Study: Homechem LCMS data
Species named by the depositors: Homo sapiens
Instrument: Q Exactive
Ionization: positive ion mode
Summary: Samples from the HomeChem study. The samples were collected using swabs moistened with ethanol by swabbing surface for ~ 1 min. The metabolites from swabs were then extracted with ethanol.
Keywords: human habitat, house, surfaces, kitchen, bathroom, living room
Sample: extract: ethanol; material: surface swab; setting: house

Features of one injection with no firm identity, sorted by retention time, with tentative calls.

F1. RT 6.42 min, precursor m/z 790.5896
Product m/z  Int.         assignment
83.0856      30
85.1012      264          C6H13+
87.0441      150          C4H7O2+
89.0597      999          C4H9O2+
97.1013      31
99.1168      25
111.1169     30
113.1322     22
117.0909     87           C6H13O2+
131.0702     36
133.0858     536          C6H13O3+
177.1120     128          C8H17O4+
221.1388     31
315.2893     22
773.5585     37
790.5909     60           precursor
Result: Ion C39H84NO14+, likely [M+NH4]+ of C39H80O14; structure open. Confidence 0.84.
Chance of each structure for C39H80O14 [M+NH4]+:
- CCCCCCCCCCCCCOCCOCCOCCOCCOCCOCCOCCOCCOCCOCCOCCOCCOCCO: 0.45
- CC(C)CCCCCCCCCCOCCOCCOCCOCCOCCOCCOCCOCCOCCOCCOCCOCCOCCO: 0.05
- something else: 0.50

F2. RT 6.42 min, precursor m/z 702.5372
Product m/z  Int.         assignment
83.0856      29
85.1012      258          C6H13+
87.0441      108          C4H7O2+
89.0597      999          C4H9O2+
97.1012      39
99.1166      30
111.1166     31
113.1324     27
117.0909     82           C6H13O2+
131.0701     27
133.0858     576          C6H13O3+
177.1120     167          C8H17O4+
221.1381     33
315.2893     24
503.3082     26
685.5096     63           C35H73O12+ (loss of NH3)
702.5348     66           precursor
Result: Ion C35H76NO12+, likely [M+NH4]+ of C35H72O12; structure open. Likely class: Organooxygen compounds. Confidence 0.80.
Chance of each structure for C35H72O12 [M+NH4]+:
- CCCCCCCCCCCCCOCCOCCOCCOCCOCCOCCOCCOCCOCCOCCOCCO: 0.47
- CC(C)CCCCCCCCCCOCCOCCOCCOCCOCCOCCOCCOCCOCCOCCOCCO: 0.04
- something else: 0.49

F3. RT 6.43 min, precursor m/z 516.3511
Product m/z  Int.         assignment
85.1012      139          C6H13+
87.0441      569          C4H7O2+
89.0597      223
91.0542      31
93.0699      72           C7H9+
95.0854      27
103.0389     999          C4H7O3+
103.0753     27
105.0698     27
107.0855     43           C8H11+
119.0858     34
121.0647     357          C8H9O+
121.1010     28
131.0702     288          C6H11O3+
133.0859     167
135.0803     286          C9H11O+
147.0654     75           C6H11O4+
147.0802     93           C10H11O+
149.0959     85           C10H13O+
161.0963     45           C11H13O+
163.0964     29
165.0909     215          C10H13O2+
175.0964     74           C8H15O4+
177.0909     43           C11H13O2+
179.1063     179          C11H15O2+
191.0912     33
209.1174     63           C12H17O3+
221.1167     78           C13H17O3+
235.1175     29
241.1429     168          C13H21O4+
247.2057     148          C17H27O+
291.2320     149          C19H31O2+
309.1688     40
335.2576     27
373.1845     143          C18H29O8+ (loss of C9H21N)
499.3270     29
Result: Tentatively CCCCCCCCCc1ccc(OCCOCCOCCOCCOCCOCC(=O)O)cc1 or a related isomer (C27H46O8, [M+NH4]+). Confidence 0.52.
Chance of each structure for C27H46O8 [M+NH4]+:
- CCCCCCCCCc1ccc(OCCOCCOCCOCCOCCOCC(=O)O)cc1: 0.42
- CCC(C)CCC(CC)c1ccc(OCCOCCOCCOCCOCCOCC(=O)O)cc1: 0.08
- something else: 0.50

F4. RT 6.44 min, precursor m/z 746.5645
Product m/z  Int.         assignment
83.0856      31
85.1012      272          C6H13+
87.0441      122          C4H7O2+
89.0597      999          C4H9O2+
97.1012      39
111.1168     31
117.0909     79           C6H13O2+
125.0959     24
131.0701     30
133.0858     459          C6H13O3+
177.1120     117          C8H17O4+
315.2897     20
729.5358     37
746.5636     43           precursor
Result: Tentatively CCCCCCCCCCCCCOCCOCCOCCOCCOCCOCCOCCOCCOCCOCCOCCOCCO or a related isomer (C37H76O13, [M+NH4]+). Confidence 0.50.
Chance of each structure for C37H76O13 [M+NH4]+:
- CCCCCCCCCCCCCOCCOCCOCCOCCOCCOCCOCCOCCOCCOCCOCCOCCO: 0.37
- CC(C)CCCCCCCCCCOCCOCCOCCOCCOCCOCCOCCOCCOCCOCCOCCOCCO: 0.04
- something else: 0.59

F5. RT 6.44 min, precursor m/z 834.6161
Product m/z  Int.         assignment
83.0855      27
85.1012      267          C6H13+
87.0441      174          C4H7O2+
89.0597      999          C4H9O2+
97.1012      27
99.1167      29
111.1170     37
113.1325     23
117.0910     97           C6H13O2+
131.0701     46           C6H11O3+
133.0859     513          C6H13O3+
161.1172     21
177.1120     160          C8H17O4+
184.0733     22
221.1376     26
271.2628     23
315.2892     27
817.5840     32
834.6203     62           precursor
Result: Tentatively CCCCCCCCCCCCCOCCOCCOCCOCCOCCOCCOCCOCCOCCOCCOCCOCCOCCOCCO or a related isomer (C41H84O15, [M+NH4]+). Likely class: Organooxygen compounds. Confidence 0.51.
Chance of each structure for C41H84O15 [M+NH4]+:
- CCCCCCCCCCCCCOCCOCCOCCOCCOCCOCCOCCOCCOCCOCCOCCOCCOCCOCCO: 0.37
- CC(C)CCCCCCCCCCOCCOCCOCCOCCOCCOCCOCCOCCOCCOCCOCCOCCOCCOCCO: 0.05
- something else: 0.58

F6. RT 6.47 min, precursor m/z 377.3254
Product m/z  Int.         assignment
81.0701      24
83.0856      32
85.1012      271          C6H13+
89.0597      999
93.0700      28
95.0856      32
97.1012      32
107.0702     52           C4H11O3+
107.0854     30
119.0855     21
121.1012     23
125.0962     20
133.0858     263
151.0962     51           C6H15O4+
177.1120     52
195.1225     194          C8H19O5+ (loss of C13H26)
377.3255     73           precursor
Result: Tentatively 2-[2-[2-(2-tridecoxyethoxy)ethoxy]ethoxy]ethanol, CCCCCCCCCCCCCOCCOCCOCCOCCO or a related isomer (C21H44O5, [M+H]+). Likely class: Organooxygen compounds. Confidence 0.62.
Chance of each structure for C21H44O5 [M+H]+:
- 2-[2-[2-(2-tridecoxyethoxy)ethoxy]ethoxy]ethanol, CCCCCCCCCCCCCOCCOCCOCCOCCO: 0.62
- something else: 0.38

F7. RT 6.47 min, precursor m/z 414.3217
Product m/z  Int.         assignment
81.0700      28
85.1012      209          C6H13+
87.0440      25
89.0597      622
91.0543      60           C7H7+
93.0699      186          C7H9+
95.0492      36
95.0855      52           C7H11+
109.1013     34
119.0489     46           C8H7O+
119.0855     28
121.0648     999          C8H9O+
121.1015     31
123.1169     25
125.0965     21
133.0859     307
139.0752     20
147.0802     82           C10H11O+
147.1163     25
149.0957     25
165.0910     551          C10H13O2+
177.1125     63
183.1010     44           C10H15O3+
209.1170     125          C12H17O3+
227.1272     35
247.2057     71
271.1539     914          C14H23O5+ (loss of C9H21N)
291.2314     59
397.2938     104          C23H41O5+ (loss of NH3)
Result: Ion C23H44NO5+, likely [M+NH4]+ of C23H40O5; structure open. Confidence 1.00.
Chance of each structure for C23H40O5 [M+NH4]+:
- CCCCCCC(C)(C)c1ccc(OCCOCCOCCOCCO)cc1: 0.30
- something else: 0.70

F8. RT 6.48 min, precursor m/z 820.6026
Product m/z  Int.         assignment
79.0543      80           C6H7+
82.9489      54
85.1013      186          C6H13+
87.0441      142          C4H7O2+
89.0598      999          C4H9O2+
93.0699      94           C7H9+
95.0857      69           C7H11+
107.0860     92           C8H11+
117.0907     120          C6H13O2+
125.0958     138          C8H13O+
129.8854     58
133.0859     450          C6H13O3+
177.1125     202          C8H17O4+
184.0735     80
189.1118     74           C9H17O4+
227.1256     69
277.8691     65
466.7209     68
469.3304     70
470.3811     77
Result: Tentatively CCCCCCCCCCCCOCCOCCOCCOCCOCCOCCOCCOCCOCCOCCOCCOCCOCCOCCO or a related isomer (C40H82O15, [M+NH4]+). Likely class: Organooxygen compounds. Confidence 0.52.
Chance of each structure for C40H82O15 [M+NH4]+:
- CCCCCCCCCCCCOCCOCCOCCOCCOCCOCCOCCOCCOCCOCCOCCOCCOCCOCCO: 0.52
- something else: 0.48

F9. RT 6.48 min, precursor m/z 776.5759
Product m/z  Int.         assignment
85.1013      169          C6H13+
87.0441      125          C4H7O2+
89.0597      999          C4H9O2+
97.1013      56           C7H13+
109.1012     26
117.0908     73           C6H13O2+
121.1010     20
125.0964     26
133.0859     372          C6H13O3+
175.0968     24
177.1121     108          C8H17O4+
189.1119     21
227.1290     23
257.2465     37
301.2736     23
776.5653     38           precursor
Result: Ion C38H82NO14+, likely [M+NH4]+ of C38H78O14; structure open. Likely class: Organooxygen compounds. Confidence 0.89.
Chance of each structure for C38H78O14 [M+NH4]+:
- CCCCCCCCCCCCOCCOCCOCCOCCOCCOCCOCCOCCOCCOCCOCCOCCOCCO: 0.30
- something else: 0.70

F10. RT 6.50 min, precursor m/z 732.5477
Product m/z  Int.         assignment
85.1013      190          C6H13+
87.0442      107          C4H7O2+
89.0597      999          C4H9O2+
97.1012      56           C7H13+
107.0704     22
109.1011     21
111.1168     21
117.0909     76           C6H13O2+
125.0961     21
131.0703     23
133.0858     421          C6H13O3+
177.1120     123          C8H17O4+
227.1280     29
257.2471     39
301.2739     29
715.5226     34
Result: Tentatively CCCCCCCCCCCCOCCOCCOCCOCCOCCOCCOCCOCCOCCOCCOCCOCCO or a related isomer (C36H74O13, [M+NH4]+). Likely class: Organooxygen compounds. Confidence 0.55.
Chance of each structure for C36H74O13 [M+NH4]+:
- CCCCCCCCCCCCOCCOCCOCCOCCOCCOCCOCCOCCOCCOCCOCCOCCO: 0.55
- something else: 0.45

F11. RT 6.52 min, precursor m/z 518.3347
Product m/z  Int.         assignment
83.0855      28
85.1012      160          C6H13+
87.0439      21
89.0597      999          C4H9O2+
97.1012      45           C7H13+
111.1171     22
133.0858     515          C6H13O3+
151.0966     35
177.1121     100          C8H17O4+
195.1227     29
239.1488     193          C10H23O6+
271.2626     48           C17H35O2+
315.2901     24
421.3520     714          C23H49O6+ (loss of H3NO3S)
438.3790     24
Result: Likely CCCCCCCCCCCCCOCCOCCOCCOCCOCCOS(=O)(=O)O or a close isomer (C23H48O9S, [M+NH4]+). Likely class: Organic sulfuric acids and derivatives. Confidence 0.70.
Chance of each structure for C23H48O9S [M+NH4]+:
- CCCCCCCCCCCCCOCCOCCOCCOCCOCCOS(=O)(=O)O: 0.70
- something else: 0.30

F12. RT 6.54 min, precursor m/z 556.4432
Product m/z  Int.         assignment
83.0856      21
85.1013      186          C6H13+
87.0441      56           C4H7O2+
89.0597      999          C4H9O2+
97.1012      35
99.1168      26
111.1168     21
117.0909     50           C6H13O2+
133.0859     399          C6H13O3+
177.1121     118          C8H17O4+
257.2476     47           C16H33O2+
301.2736     28
371.2275     36
539.4149     82           C28H59O9+ (loss of NH3)
Result: Tentatively Octaethylene glycol monododecyl ether, CCCCCCCCCCCCOCCOCCOCCOCCOCCOCCOCCOCCO or a related isomer (C28H58O9, [M+NH4]+). Likely class: Organooxygen compounds. Confidence 0.58.
Chance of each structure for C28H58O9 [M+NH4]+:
- Octaethylene glycol monododecyl ether, CCCCCCCCCCCCOCCOCCOCCOCCOCCOCCOCCOCCO: 0.58
- something else: 0.42

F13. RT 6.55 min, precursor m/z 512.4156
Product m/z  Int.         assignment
83.0857      22
85.1013      180          C6H13+
87.0441      44           C4H7O2+
89.0597      999          C4H9O2+
97.1012      39
111.1168     26
117.0910     41           C6H13O2+
133.0859     435          C6H13O3+
177.1121     121          C8H17O4+
257.2474     56           C16H33O2+
301.2738     32
327.2010     72           C14H31O8+ (loss of C12H27N)
495.3888     135          C26H55O8+ (loss of NH3)
Result: Likely Dodecylheptaglycol, CCCCCCCCCCCCOCCOCCOCCOCCOCCOCCOCCO or a close isomer (C26H54O8, [M+NH4]+). Likely class: Organooxygen compounds. Confidence 0.70.
Chance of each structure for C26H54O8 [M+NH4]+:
- Dodecylheptaglycol, CCCCCCCCCCCCOCCOCCOCCOCCOCCOCCOCCO: 0.70
- something else: 0.30

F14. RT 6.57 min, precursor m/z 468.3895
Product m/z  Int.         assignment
85.1012      182          C6H13+
87.0441      28
89.0597      999
97.1012      33
99.1168      21
111.1168     20
117.0909     28
133.0858     428
177.1120     114
257.2474     64           C16H33O2+
283.1749     110          C12H27O7+ (loss of C12H27N)
301.2738     28
451.3626     210          C24H51O7+ (loss of NH3)
Result: Ion C24H54NO7+, likely [M+NH4]+ of C24H50O7; structure open. Likely class: Organooxygen compounds. Confidence 0.82.
Chance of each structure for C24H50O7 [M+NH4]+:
- Hexaethylene glycol monododecyl ether, CCCCCCCCCCCCOCCOCCOCCOCCOCCOCCO: 0.38
- CCCCCCCCCCC(C)OCCOCCOCCOCCOCCOCCO (in silico): 0.05
- something else: 0.57

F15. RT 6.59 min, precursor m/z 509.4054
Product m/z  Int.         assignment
81.0700      59           C6H9+
83.0856      73           C6H11+
85.1013      234          C6H13+
87.0441      53           C4H7O2+
89.0597      999
93.0699      55           C7H9+
95.0856      56           C7H11+
97.1013      60           C7H13+
99.1168      21
103.0391     28
105.0698     26
107.0854     52           C8H11+
109.1012     58           C8H13+
111.1168     29
117.0911     28
119.0855     37
121.1010     30
125.0960     44           C8H13O+
133.0859     380
145.1014     25
147.1167     21
177.1122     68
189.1118     24
227.1281     22
327.2027     32
Result: Ion C27H57O8+, likely [M+H]+ of C27H56O8; structure open. Likely class: Organooxygen compounds. A better scan would help confirm this. Confidence 0.90.
Chance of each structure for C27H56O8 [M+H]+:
- CCCCCCCCCCCCCOCCOCCOCCOCCOCCOCCOCCO: 0.10
- CC(C)CCCCCCCCCCOCCOCCOCCOCCOCCOCCOCCO: 0.08
- something else: 0.82

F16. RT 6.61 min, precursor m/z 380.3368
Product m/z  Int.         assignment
85.1012      180          C6H13+
89.0597      999
97.1012      25
107.0702     57           C4H11O3+
133.0858     347
151.0965     54           C6H15O4+
177.1120     78
195.1225     242          C8H19O5+ (loss of C12H27N)
257.2472     27
363.3103     331          C20H43O5+ (loss of NH3)
Result: Likely 3,6,9,12-Tetraoxatetracosan-1-ol, CCCCCCCCCCCCOCCOCCOCCOCCO or a close isomer (C20H42O5, [M+NH4]+). Likely class: Organooxygen compounds. Confidence 0.83.
Chance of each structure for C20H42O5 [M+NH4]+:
- 3,6,9,12-Tetraoxatetracosan-1-ol, CCCCCCCCCCCCOCCOCCOCCOCCO: 0.83
- 2-[2-[2-[2-(3-methylundecoxy)ethoxy]ethoxy]ethoxy]ethanol, CCCCCCCCC(C)CCOCCOCCOCCOCCO: 0.06
- something else: 0.11
